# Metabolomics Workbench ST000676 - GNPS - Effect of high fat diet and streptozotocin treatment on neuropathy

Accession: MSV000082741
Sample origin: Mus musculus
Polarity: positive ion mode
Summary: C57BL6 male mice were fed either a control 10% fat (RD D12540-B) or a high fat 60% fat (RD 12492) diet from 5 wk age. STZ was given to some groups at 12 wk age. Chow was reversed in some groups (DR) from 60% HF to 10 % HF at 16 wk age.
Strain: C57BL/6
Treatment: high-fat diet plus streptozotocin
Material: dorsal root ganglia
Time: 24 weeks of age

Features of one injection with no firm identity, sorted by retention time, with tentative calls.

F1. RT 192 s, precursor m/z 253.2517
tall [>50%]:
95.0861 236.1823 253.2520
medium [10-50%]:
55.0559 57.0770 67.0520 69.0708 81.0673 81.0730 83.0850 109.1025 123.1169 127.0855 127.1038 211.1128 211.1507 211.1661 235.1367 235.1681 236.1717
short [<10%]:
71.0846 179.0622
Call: Best ion formula, uncertain: C17H33O+.

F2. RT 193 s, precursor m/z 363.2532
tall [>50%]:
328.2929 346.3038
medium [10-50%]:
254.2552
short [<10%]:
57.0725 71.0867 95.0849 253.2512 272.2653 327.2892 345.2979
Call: Best ion formula, uncertain: C22H35O4+. Some main peaks are unassigned, so the spectrum may be mixed.

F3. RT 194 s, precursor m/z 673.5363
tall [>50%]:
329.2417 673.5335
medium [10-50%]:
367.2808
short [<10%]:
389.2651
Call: Formula candidates: C37H73N2O8+, score 0.26.

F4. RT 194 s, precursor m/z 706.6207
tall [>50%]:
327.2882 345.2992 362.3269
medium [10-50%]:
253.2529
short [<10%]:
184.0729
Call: Formula candidates: C40H84NO8+, score 0.41.

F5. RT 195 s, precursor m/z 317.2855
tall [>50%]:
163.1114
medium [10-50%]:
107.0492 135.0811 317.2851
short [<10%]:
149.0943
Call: Best ion formula, uncertain: C22H37O+. Confidence 0.75.
Peak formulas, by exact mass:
- 317.2851: C22H37O+ precursor
- 163.1114: C11H15O+
- 135.0811: C9H11O+
- 107.0492: C7H7O+

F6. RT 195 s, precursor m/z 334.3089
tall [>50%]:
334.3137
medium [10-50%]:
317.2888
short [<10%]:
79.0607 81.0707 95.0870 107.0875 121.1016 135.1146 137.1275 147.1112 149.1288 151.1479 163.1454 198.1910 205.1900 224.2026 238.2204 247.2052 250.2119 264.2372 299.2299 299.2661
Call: By mass alone: 151.1479 C11H19+, 121.1016 C9H13+, 81.0707 C6H9+.

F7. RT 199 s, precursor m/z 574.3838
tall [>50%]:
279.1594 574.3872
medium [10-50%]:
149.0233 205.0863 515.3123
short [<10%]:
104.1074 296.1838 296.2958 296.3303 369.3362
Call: Likely formula C28H58NO7P ([M+Na]+, ion C28H58NNaO7P+). Likely class: Glycerophospholipids. Confidence 0.77.
Peak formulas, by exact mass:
- 574.3872: C28H58NNaO7P+ precursor
- 515.3123: C25H49NaO7P+
- 296.3303: C20H42N+
- 279.1594: C16H23O4+
- 205.0863: C12H13O3+
- 149.0233: C8H5O3+

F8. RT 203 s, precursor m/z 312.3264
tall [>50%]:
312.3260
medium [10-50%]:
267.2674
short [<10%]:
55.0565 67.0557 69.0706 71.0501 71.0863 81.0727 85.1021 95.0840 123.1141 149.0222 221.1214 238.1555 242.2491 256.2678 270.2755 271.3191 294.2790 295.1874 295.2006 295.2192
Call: Best ion formula, uncertain: C20H42NO+. This spectrum alone may not be enough to confirm it. Confidence 0.73.
Peak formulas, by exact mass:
- 312.3260: C20H42NO+ precursor
- 267.2674: C18H35O+
- 242.2491: C15H32NO+

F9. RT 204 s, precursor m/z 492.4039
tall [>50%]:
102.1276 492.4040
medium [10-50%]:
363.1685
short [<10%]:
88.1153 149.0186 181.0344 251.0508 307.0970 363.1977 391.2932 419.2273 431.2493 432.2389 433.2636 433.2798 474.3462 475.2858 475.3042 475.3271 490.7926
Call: Best ion formula, uncertain: C30H54NO4+. This scan alone may not settle the call. Confidence 0.80.

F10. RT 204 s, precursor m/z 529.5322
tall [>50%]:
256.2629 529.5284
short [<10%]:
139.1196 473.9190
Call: Formula candidates: C32H69N2O3+, score 0.14.

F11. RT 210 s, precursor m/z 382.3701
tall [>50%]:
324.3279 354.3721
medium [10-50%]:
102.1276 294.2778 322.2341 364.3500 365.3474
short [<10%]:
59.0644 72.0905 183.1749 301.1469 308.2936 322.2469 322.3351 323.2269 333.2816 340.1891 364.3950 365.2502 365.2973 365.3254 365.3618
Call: Formula candidates: C24H48NO2+, score 0.51. If right, neutral C24H47NO2, [M+H]+. If C24H48NO2+: fragments: 354.3721 C23H48NO+, 324.3279 C21H42NO+, 308.2936 C20H38NO+, 294.2778 C19H36NO+, 183.1749 C12H23O+, 102.1276 C6H16N+.

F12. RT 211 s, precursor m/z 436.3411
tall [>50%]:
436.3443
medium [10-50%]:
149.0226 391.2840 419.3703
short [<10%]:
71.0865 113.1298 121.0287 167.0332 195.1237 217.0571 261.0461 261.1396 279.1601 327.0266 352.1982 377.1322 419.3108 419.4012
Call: Best ion formula, uncertain: C26H46NO4+. Likely class: Benzene and substituted derivatives. This scan alone may not settle the call. Confidence 0.83.
Candidates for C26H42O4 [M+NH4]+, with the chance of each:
- Diisononyl phthalate, CC(C)CCCCCCOC(=O)c1ccccc1C(=O)OCCCCCCC(C)C (0.28)
- Dinonyl phthalate, CCCCCCCCCOC(=O)c1ccccc1C(=O)OCCCCCCCCC (0.07)
- 2-octadecoxycarbonylbenzoic acid, CCCCCCCCCCCCCCCCCCOC(=O)c1ccccc1C(=O)O (0.07)
- Octyl decyl phthalate, CCCCCCCCCCOC(=O)c1ccccc1C(=O)OCCCCCCCC (0.05)
- not listed (0.53)
Peak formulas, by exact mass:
- 436.3443: C26H46NO4+ precursor
- 391.2840: C24H39O4+
- 279.1601: C16H23O4+
- 167.0332: C8H7O4+
- 149.0226: C8H5O3+
- 121.0287: C7H5O2+

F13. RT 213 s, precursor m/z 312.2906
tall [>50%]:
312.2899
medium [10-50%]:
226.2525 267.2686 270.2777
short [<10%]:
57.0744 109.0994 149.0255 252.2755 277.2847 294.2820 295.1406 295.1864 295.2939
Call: Best ion formula, uncertain: C19H38NO2+. Confidence 0.75.
Peak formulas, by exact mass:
- 312.2899: C19H38NO2+ precursor
- 270.2777: C17H36NO+
- 267.2686: C18H35O+
- 226.2525: C15H32N+

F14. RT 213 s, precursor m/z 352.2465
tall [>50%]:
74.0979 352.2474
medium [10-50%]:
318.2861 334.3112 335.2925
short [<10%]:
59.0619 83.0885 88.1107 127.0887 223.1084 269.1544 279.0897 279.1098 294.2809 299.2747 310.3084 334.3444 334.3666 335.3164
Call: Ion formula C20H34NO4+; adduct and structure open. This scan alone may not settle the call.

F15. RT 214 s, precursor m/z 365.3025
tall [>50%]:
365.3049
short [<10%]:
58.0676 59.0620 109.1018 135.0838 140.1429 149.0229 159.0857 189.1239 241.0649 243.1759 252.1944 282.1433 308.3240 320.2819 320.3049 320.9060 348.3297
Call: Ion formula C21H42NaO3+; adduct and structure open. Another ion of the same compound would help confirm this.
